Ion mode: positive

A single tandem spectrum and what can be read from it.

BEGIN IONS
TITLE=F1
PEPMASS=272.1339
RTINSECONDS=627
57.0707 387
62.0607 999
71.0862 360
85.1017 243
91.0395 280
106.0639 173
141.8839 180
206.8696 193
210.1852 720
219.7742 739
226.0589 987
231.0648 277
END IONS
Fragments with one fitting formula: 91.0395 C3H7O3+, 85.1017 C6H13+.
